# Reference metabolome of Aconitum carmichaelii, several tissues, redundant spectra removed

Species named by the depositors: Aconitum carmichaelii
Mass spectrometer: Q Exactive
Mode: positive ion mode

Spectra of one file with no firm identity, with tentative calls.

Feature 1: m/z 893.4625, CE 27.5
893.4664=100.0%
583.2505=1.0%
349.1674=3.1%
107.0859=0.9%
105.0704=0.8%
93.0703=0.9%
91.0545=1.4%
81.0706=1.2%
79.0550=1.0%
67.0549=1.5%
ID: Fragments with one fitting formula: 107.0859 C8H11+, 105.0704 C8H9+, 93.0703 C7H9+, 91.0545 C7H7+, 81.0706 C6H9+, 79.0550 C6H7+, 67.0549 C5H7+. Often a marker: 91.0545 (benzyl or tropylium); isomers are possible. Formula: undetermined. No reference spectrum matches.

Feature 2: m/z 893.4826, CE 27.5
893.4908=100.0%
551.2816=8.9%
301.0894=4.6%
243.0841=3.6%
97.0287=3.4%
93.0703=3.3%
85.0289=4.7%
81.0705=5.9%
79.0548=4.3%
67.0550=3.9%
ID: Likely formula C45H74O16 ([M+Na]+, ion C45H74NaO16+). Confidence 0.76.
Assigned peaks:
  67.0550: C5H7+
  79.0548: C6H7+
  81.0705: C6H9+
  85.0289: C4H5O2+
  93.0703: C7H9+
  97.0287: C5H5O2+
  243.0841: C9H16NaO6+
  301.0894: C11H18NaO8+
  551.2816: C27H44NaO10+
  893.4908: precursor

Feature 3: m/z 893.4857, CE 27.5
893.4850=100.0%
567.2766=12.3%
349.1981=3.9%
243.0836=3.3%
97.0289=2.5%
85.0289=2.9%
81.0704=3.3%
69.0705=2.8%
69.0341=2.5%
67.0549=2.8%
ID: Tentative composition C45H74NaO16+. Confidence 0.63.
Assigned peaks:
  67.0549: C5H7+
  69.0341: C4H5O+
  69.0705: C5H9+
  81.0704: C6H9+
  85.0289: C4H5O2+
  97.0289: C5H5O2+
  243.0836: C9H16NaO6+
  349.1981: C18H30NaO5+
  567.2766: C27H44NaO11+
  893.4850: precursor

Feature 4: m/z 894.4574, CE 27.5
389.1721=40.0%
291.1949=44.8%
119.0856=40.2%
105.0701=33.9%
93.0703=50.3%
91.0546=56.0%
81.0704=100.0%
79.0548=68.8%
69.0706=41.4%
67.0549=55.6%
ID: Fragments with one fitting formula: 119.0856 C9H11+, 105.0701 C8H9+, 93.0703 C7H9+, 91.0546 C7H7+, 81.0704 C6H9+, 79.0548 C6H7+, 69.0706 C5H9+, 67.0549 C5H7+. Often a marker: 91.0546 (benzyl or tropylium); isomers are possible. Formula: undetermined. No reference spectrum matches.

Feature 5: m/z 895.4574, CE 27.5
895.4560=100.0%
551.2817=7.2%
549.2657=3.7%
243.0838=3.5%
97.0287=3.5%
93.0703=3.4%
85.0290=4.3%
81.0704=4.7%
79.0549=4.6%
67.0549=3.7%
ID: Fragments with one fitting formula: 97.0287 C5H5O2+, 93.0703 C7H9+, 85.0290 C4H5O2+, 81.0704 C6H9+, 79.0549 C6H7+, 67.0549 C5H7+. Formula: undetermined. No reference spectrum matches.

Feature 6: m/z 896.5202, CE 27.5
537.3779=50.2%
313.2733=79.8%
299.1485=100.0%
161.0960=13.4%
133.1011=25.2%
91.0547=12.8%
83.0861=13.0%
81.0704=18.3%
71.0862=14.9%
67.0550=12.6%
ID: Likely formula C43H74O18 ([M+NH4]+, ion C43H78NO18+). Confidence 0.90.
Assigned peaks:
  67.0550: C5H7+
  71.0862: C5H11+
  81.0704: C6H9+
  83.0861: C6H11+
  91.0547: C7H7+
  133.1011: C10H13+
  161.0960: C11H13O+
  299.1485: C15H23O6+
  313.2733: C19H37O3+
  537.3779: C31H53O7+

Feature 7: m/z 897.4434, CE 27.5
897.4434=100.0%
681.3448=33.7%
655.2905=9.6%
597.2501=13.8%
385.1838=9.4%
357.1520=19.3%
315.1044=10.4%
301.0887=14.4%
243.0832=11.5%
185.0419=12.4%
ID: Formula: undetermined. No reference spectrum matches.

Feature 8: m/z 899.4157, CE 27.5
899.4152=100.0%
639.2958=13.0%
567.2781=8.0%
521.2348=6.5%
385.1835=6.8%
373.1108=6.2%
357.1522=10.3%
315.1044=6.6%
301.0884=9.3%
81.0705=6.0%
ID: Fragments with one fitting formula: 81.0705 C6H9+. Formula: undetermined. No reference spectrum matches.

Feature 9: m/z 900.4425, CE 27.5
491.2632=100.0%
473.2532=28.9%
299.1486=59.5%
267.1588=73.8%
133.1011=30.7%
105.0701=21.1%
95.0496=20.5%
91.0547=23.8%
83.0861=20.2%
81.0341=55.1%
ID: Fragments with one fitting formula: 133.1011 C10H13+, 105.0701 C8H9+, 95.0496 C6H7O+, 91.0547 C7H7+, 83.0861 C6H11+, 81.0341 C5H5O+. Often a marker: 91.0547 (benzyl or tropylium); isomers are possible. Formula: undetermined. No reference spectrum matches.

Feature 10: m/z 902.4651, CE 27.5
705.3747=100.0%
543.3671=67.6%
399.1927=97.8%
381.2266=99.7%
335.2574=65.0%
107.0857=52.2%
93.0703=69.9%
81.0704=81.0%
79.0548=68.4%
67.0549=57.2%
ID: Fragments with one fitting formula: 107.0857 C8H11+, 93.0703 C7H9+, 81.0704 C6H9+, 79.0548 C6H7+, 67.0549 C5H7+. Formula: undetermined. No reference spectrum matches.

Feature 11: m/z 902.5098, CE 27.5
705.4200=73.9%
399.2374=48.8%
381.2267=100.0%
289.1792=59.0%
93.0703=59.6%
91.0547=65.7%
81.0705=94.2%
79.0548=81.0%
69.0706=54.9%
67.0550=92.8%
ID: Tentative composition C45H76NO17+. Confidence 0.76.
Assigned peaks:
  67.0550: C5H7+
  69.0706: C5H9+
  79.0548: C6H7+
  81.0705: C6H9+
  91.0547: C7H7+
  93.0703: C7H9+
  289.1792: C18H25O3+
  381.2267: C21H33O6+
  399.2374: C21H35O7+
  705.4200: C39H61O11+

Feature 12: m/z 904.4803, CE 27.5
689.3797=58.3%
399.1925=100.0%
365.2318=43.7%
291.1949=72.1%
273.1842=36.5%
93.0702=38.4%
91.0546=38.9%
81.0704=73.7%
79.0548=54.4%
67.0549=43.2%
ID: Fragments with one fitting formula: 93.0702 C7H9+, 91.0546 C7H7+, 81.0704 C6H9+, 79.0548 C6H7+, 67.0549 C5H7+. Often a marker: 91.0546 (benzyl or tropylium); isomers are possible. Formula: undetermined. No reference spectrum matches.

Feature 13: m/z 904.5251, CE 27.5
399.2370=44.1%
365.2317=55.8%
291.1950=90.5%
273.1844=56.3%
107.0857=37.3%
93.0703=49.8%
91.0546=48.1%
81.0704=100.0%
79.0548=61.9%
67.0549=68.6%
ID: Fragments with one fitting formula: 107.0857 C8H11+, 93.0703 C7H9+, 91.0546 C7H7+, 81.0704 C6H9+, 79.0548 C6H7+, 67.0549 C5H7+. Often a marker: 91.0546 (benzyl or tropylium); isomers are possible. Formula: undetermined. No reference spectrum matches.

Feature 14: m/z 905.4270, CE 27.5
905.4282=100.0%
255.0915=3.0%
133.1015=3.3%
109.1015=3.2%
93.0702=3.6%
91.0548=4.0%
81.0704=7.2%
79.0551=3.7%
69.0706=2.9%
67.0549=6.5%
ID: Fragments with one fitting formula: 133.1015 C10H13+, 109.1015 C8H13+, 93.0702 C7H9+, 91.0548 C7H7+, 81.0704 C6H9+, 69.0706 C5H9+, 67.0549 C5H7+. Often a marker: 91.0548 (benzyl or tropylium); isomers are possible. Formula: undetermined. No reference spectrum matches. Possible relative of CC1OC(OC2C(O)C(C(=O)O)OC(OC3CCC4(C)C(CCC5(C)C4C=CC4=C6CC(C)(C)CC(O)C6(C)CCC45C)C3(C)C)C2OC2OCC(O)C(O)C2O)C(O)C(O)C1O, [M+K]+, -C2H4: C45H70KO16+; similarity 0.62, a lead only.

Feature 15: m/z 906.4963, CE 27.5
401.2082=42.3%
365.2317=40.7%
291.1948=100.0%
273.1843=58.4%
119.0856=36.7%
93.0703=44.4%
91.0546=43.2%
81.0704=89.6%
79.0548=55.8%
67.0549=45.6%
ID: Fragments with one fitting formula: 119.0856 C9H11+, 93.0703 C7H9+, 91.0546 C7H7+, 81.0704 C6H9+, 79.0548 C6H7+, 67.0549 C5H7+. Often a marker: 91.0546 (benzyl or tropylium); isomers are possible. Formula: undetermined. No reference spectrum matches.
